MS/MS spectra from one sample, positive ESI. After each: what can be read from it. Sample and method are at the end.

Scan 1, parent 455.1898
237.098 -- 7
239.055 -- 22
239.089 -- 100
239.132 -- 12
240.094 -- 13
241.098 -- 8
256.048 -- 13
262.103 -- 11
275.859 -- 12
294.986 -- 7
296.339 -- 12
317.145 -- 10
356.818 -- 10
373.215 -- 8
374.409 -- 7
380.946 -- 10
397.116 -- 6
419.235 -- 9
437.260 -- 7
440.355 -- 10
[2M+Na]+ of C10H16O5, probably Lactone G (AA-DEG), O=C1CCCCC(=O)OCCOCCO1. This ion alone may not settle the call. Eluted at 2.8 min.
Fragment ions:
- m/z 237.098 C9H17O7+
- m/z 317.145 C11H25O10+

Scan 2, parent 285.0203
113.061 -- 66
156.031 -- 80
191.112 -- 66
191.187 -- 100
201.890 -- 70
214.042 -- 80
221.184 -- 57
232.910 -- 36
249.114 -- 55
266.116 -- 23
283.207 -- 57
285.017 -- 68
Tentative composition C10H10ClN4O2S+. A better scan would help confirm this. Eluted at 2.8 min.

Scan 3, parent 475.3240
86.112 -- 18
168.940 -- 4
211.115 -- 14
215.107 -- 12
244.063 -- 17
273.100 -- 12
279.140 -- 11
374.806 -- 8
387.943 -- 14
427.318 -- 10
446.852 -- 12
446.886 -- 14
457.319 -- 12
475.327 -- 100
Tentative composition C24H44N4NaO4+. This ion alone may not settle the call. Eluted at 2.8 min.

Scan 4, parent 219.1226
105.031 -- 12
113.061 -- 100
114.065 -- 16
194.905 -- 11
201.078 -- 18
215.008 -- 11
Likely formula C10H18O5 ([M+H]+, ion C10H19O5+). A better scan would help confirm this. Eluted at 2.9 min.
Fragment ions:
- m/z 113.061 C6H9O2+

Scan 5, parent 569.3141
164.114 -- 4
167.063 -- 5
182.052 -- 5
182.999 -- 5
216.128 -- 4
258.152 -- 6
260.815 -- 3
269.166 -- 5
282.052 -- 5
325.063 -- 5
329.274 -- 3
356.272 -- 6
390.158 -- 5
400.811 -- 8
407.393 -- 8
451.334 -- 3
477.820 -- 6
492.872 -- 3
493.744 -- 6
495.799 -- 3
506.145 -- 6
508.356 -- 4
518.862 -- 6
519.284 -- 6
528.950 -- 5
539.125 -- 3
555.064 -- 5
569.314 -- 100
Tentative composition C24H50NaO13+. This ion alone may not settle the call. Eluted at 2.9 min.

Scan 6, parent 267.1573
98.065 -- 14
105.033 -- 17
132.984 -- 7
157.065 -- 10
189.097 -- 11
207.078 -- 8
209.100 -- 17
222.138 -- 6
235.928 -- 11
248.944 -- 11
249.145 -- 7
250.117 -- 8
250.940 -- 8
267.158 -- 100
Tentative composition C15H23O4+. A better scan would help confirm this. Eluted at 2.9 min.

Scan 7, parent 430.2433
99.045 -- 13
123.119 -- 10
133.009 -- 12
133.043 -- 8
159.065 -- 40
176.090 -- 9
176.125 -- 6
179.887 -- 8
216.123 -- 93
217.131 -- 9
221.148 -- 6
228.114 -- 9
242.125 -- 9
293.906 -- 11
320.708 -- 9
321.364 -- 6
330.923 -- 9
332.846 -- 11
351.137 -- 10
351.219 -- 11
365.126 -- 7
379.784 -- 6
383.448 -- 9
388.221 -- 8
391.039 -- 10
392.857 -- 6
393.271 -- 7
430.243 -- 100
[M+H]+ of C21H35NO8; best candidate, uncertain: COC(=O)CCC(=O)OCCN1C(C)(C)CC(OC(=O)CCC(=O)OC)CC1(C)C. Likely class: Carboxylic acids and derivatives. A better scan would help confirm this. Eluted at 3.0 min.
Possible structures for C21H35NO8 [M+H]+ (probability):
- COC(=O)CCC(=O)OCCN1C(C)(C)CC(OC(=O)CCC(=O)OC)CC1(C)C (0.62)
- other (0.38)
Fragment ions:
- m/z 99.045 C5H7O2+
- m/z 159.065 C7H11O4+
- m/z 176.090 C7H14NO4+
- m/z 216.123 C10H18NO4+
- m/z 242.125 C8H20NO7+
- m/z 351.219 C20H31O5+ loss of CH5NO3
- m/z 430.243 precursor

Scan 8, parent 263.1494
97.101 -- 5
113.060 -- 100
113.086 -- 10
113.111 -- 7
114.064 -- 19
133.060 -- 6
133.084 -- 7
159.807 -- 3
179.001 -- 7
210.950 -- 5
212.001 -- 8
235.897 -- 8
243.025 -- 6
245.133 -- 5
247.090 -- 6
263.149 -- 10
Tentative composition C12H23O6+. A better scan would help confirm this. Eluted at 3.1 min.
Fragment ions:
- m/z 97.101 C7H13+
- m/z 113.060 C6H9O2+
- m/z 263.149 precursor

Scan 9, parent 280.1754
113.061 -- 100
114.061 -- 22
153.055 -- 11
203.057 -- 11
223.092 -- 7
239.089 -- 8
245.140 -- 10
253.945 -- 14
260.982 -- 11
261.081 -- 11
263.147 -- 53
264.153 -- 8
Tentative composition C12H26NO6+. A better scan would help confirm this. Eluted at 3.1 min.
Fragment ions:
- m/z 113.061 C6H9O2+
- m/z 153.055 C8H9O3+
- m/z 245.140 C12H21O5+ loss of H2O + NH3
- m/z 263.147 C12H23O6+ loss of NH3

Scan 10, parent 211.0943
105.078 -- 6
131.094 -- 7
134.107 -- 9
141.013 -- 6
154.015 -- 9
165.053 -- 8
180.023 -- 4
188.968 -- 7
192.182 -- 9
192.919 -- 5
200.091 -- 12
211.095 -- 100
Tentative composition C11H15O4+. A better scan would help confirm this. Eluted at 3.1 min.

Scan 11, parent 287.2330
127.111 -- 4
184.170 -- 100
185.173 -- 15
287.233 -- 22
[M+H]+ of C15H30N2O3, probably carboxymethyl-dimethyl-[3-(octanoylamino)propyl]azanium, CCCCCCCC(=O)NCCC[N+](C)(C)CC(=O)[O-]. A better scan would help confirm this. Eluted at 3.2 min.
Possible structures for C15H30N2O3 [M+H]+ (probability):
- carboxymethyl-dimethyl-[3-(octanoylamino)propyl]azanium, CCCCCCCC(=O)NCCC[N+](C)(C)CC(=O)[O-] (0.72)
- other (0.28)
Fragment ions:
- m/z 127.111 C8H15O+
- m/z 184.170 C11H22NO+
- m/z 287.233 precursor

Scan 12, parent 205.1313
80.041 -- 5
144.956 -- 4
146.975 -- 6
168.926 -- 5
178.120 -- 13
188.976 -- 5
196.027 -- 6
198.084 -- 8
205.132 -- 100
Tentative composition C10H18N2NaO+. A better scan would help confirm this. Eluted at 3.3 min.

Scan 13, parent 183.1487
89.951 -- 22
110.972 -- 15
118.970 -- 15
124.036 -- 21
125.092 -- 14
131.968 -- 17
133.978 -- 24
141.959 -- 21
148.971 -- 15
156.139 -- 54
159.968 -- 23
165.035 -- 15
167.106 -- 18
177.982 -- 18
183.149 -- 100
The ion is C10H19N2O+. A better scan would help confirm this. Some main peaks are unassigned, so the spectrum may be mixed. Eluted at 3.3 min.

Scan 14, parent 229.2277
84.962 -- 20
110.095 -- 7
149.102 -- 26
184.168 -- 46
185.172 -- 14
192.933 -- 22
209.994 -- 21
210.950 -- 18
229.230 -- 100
The ion is C13H29N2O+. A better scan would help confirm this. Eluted at 3.3 min.

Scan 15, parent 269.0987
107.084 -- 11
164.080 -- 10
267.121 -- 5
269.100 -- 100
Tentative composition C11H18NaO6+. This ion alone may not settle the call. Eluted at 3.5 min.

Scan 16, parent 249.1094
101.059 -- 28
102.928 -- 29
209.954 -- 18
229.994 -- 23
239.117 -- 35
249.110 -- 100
Tentative composition C12H18NaO4+. This ion alone may not settle the call. Eluted at 3.7 min.

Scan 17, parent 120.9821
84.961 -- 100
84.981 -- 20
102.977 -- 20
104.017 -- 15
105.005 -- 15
Likely calcium adduct ion: CaCH5O4+. A better scan would help confirm this. Eluted at 3.9 min.

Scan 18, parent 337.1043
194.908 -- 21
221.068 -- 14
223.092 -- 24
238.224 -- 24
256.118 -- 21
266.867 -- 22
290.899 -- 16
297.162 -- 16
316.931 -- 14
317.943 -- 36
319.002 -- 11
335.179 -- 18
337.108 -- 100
Tentative composition C18H18NaO5+. This ion alone may not settle the call. Some main peaks are unassigned, so the spectrum may be mixed. Eluted at 3.9 min.

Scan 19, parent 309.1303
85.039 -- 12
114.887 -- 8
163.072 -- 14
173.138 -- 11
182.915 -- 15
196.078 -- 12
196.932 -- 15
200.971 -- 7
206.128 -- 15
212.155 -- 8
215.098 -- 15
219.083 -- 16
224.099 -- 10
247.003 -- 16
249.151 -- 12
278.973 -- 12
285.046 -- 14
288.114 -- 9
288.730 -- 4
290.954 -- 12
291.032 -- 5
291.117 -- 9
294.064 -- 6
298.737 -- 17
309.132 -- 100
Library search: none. No formula scored well. Mass differences fit C6H10O4 to 163.072. Fragments with one fitting formula: 85.039 C3H5N2O+. Eluted at 4.0 min.

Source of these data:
Species: Homo sapiens
MS platform: maXis
Preparation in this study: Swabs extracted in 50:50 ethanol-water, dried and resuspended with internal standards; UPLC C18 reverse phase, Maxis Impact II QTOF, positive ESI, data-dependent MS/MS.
Clinical group: healthy
Material: skin swab, chest
Time: Week 6
Method: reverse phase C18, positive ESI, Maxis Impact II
Dataset: Lululemon clothes study
Tags: clothes, beauty
